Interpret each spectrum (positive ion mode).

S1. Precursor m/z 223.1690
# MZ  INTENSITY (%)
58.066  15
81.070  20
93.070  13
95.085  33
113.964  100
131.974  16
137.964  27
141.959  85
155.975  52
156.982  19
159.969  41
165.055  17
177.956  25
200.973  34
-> Tentative composition C14H23O2+. Some main peaks are unassigned, so the spectrum may be mixed. Retention time: 246 s.

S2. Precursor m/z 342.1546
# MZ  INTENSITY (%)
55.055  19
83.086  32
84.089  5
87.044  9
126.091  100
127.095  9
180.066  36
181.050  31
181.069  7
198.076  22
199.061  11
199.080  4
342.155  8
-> Tentative composition C16H24NO7+. Confidence 0.60. Retention time: 153 s.
Fragment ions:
- 55.055 C4H7+
- 83.086 C6H11+
- 87.044 C4H7O2+
- 126.091 C7H12NO+
- 180.066 C9H10NO3+
- 181.050 C9H9O4+
- 198.076 C9H12NO4+
- 199.061 C9H11O5+
- 342.155 C16H24NO7+ (precursor)

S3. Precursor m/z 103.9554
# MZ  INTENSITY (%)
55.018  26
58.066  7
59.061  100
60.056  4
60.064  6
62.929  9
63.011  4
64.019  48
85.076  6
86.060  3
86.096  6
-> No confident match or formula. Retention time: 426 s.

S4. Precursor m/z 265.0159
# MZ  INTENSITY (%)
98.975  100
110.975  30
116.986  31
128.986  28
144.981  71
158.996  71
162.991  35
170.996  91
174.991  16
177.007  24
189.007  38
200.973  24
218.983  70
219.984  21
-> Probably not a sample metabolite as such: calcium adduct ion, CaC12H10O3Na+. Confidence 0.73. Retention time: 14 s.

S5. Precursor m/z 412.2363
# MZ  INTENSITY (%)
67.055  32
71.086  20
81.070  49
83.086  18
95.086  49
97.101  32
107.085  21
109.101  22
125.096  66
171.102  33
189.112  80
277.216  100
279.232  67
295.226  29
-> Tentative composition C18H38NO7S+. Confidence 0.72. Retention time: 203 s.
Fragment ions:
- 67.055 C5H7+
- 71.086 C5H11+
- 81.070 C6H9+
- 83.086 C6H11+
- 95.086 C7H11+
- 97.101 C7H13+
- 107.085 C8H11+
- 109.101 C8H13+
- 125.096 C8H13O+
- 171.102 C9H15O3+
- 189.112 C9H17O4+

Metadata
Organism or sample type: Homo sapiens
Mass spectrometer: Q Exactive
Study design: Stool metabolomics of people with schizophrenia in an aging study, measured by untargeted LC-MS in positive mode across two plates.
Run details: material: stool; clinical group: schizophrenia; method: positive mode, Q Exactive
Study: Schizophrenia and aging study
MassIVE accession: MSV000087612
